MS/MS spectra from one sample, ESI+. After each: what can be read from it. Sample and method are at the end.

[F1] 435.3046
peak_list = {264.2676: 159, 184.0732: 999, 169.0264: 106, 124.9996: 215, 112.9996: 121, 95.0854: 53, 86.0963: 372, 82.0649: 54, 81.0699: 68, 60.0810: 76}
Low-mass fragments fit 95.0854 C7H11+, 86.0963 C5H12N+, 82.0649 C5H8N+, 81.0699 C6H9+, 60.0810 C3H10N+. No confident formula. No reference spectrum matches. It comes off at 5.7 min.

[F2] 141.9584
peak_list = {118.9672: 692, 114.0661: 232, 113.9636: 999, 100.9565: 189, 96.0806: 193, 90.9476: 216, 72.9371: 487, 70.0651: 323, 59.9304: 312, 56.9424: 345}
Reads as inorganic or metal-containing ion. Confidence 0.80. It comes off at 5.9 min.

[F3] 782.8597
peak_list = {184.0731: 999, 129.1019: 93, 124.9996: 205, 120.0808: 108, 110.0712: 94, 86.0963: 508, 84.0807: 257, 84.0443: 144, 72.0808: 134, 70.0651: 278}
Low-mass fragments fit 129.1019 C6H13N2O+, 120.0808 C8H10N+, 110.0712 C5H8N3+, 86.0963 C5H12N+, 84.0807 C5H10N+, 84.0443 C4H6NO+, 72.0808 C4H10N+, 70.0651 C4H8N+. Commonly read as 84.0807 (lysine or pipecolate immonium), 70.0651 (proline immonium), though other structures fit. No confident formula. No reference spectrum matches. It comes off at 5.7 min.

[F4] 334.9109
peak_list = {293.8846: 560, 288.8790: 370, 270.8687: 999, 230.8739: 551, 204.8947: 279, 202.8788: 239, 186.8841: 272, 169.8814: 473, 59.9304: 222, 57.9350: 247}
Reads as inorganic or metal-containing ion. Confidence 0.80. It comes off at 5.7 min.

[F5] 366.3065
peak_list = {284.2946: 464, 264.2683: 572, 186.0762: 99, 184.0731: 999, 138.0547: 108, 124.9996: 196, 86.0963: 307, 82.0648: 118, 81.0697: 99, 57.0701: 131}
Low-mass fragments fit 138.0547 C7H8NO2+, 86.0963 C5H12N+, 82.0648 C5H8N+, 81.0697 C6H9+, 57.0701 C4H9+. No confident formula. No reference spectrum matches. It comes off at 3.7 min.

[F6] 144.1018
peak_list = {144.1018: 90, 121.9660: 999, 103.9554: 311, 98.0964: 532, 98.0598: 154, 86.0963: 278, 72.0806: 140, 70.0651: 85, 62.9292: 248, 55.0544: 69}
The ion is C7H14NO2+. Some main peaks are unassigned, so the spectrum may be mixed. It comes off at 5.6 min.

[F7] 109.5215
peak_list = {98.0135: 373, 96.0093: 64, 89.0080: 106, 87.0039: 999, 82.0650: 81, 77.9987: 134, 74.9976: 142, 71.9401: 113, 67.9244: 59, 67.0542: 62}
No confident formula. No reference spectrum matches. It comes off at 5.7 min.

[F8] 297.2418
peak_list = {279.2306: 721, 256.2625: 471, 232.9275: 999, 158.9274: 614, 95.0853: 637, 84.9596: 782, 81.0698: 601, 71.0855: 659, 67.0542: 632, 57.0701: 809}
The ion is C18H33O3+. A better scan would help confirm this. Confidence 0.98. It comes off at 5.9 min.
Peak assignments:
- 279.2306 = C18H31O2+ (H2O lost)
- 95.0853 = C7H11+
- 81.0698 = C6H9+
- 71.0855 = C5H11+
- 67.0542 = C5H7+
- 57.0701 = C4H9+

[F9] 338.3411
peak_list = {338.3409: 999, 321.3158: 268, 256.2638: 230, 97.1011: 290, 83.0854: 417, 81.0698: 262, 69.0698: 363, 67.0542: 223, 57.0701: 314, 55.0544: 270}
C22H44NO+; most likely C22H43NO as [M+H]+. No structure assigned. Likely class: Fatty Acyls. A better scan would help confirm this. Confidence 0.88. It comes off at 4.9 min.
Peak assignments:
- 338.3409 = C22H44NO+ (precursor)
- 321.3158 = C22H41O+ (NH3 lost)
- 256.2638 = C16H34NO+ (C6H10 lost)
- 97.1011 = C7H13+
- 83.0854 = C6H11+
- 81.0698 = C6H9+
- 69.0698 = C5H9+
- 67.0542 = C5H7+
- 57.0701 = C4H9+
- 55.0544 = C4H7+

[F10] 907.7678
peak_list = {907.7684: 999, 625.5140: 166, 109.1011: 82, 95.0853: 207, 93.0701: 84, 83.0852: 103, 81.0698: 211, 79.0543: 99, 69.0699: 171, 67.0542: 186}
Ion formula probably C57H104NaO6+. It comes off at 5.4 min.
Peak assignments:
- 907.7684 = C57H104NaO6+ (precursor)
- 625.5140 = C39H70NaO4+
- 109.1011 = C8H13+
- 95.0853 = C7H11+
- 93.0701 = C7H9+
- 83.0852 = C6H11+
- 81.0698 = C6H9+
- 79.0543 = C6H7+
- 69.0699 = C5H9+
- 67.0542 = C5H7+

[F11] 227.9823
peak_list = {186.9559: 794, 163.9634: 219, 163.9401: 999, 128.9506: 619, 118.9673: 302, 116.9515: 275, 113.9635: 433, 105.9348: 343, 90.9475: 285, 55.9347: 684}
Reads as inorganic or metal-containing ion. Confidence 0.80. It comes off at 6.0 min.

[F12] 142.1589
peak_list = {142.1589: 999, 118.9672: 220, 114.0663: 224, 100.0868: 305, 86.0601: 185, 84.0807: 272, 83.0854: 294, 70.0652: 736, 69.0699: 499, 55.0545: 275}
The ion is C9H20N+. It comes off at 4.3 min.

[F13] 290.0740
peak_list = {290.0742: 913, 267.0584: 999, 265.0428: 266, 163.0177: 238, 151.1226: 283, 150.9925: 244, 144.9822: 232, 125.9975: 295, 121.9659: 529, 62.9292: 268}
No confident formula. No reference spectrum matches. It comes off at 3.7 min.

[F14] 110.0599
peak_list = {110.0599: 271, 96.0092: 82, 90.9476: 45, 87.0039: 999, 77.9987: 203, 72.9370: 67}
Ion formula probably C6H8NO+. Some main peaks are unassigned, so the spectrum may be mixed. It comes off at 5.9 min.

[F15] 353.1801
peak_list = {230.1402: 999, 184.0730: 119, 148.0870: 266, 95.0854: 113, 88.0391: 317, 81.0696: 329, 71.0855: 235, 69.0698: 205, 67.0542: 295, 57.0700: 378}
Low-mass fragments fit 148.0870 C8H10N3+, 95.0854 C7H11+, 88.0391 C3H6NO2+, 81.0696 C6H9+, 71.0855 C5H11+, 69.0698 C5H9+, 67.0542 C5H7+, 57.0700 C4H9+. No confident formula. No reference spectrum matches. It comes off at 5.8 min.

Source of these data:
MS platform: Q Exactive
Sample: method: C8 reverse phase, positive ESI, Q Exactive Plus, ddMS2; run type: blank
Dataset: Mice GIMap Stomach Positive
Accession: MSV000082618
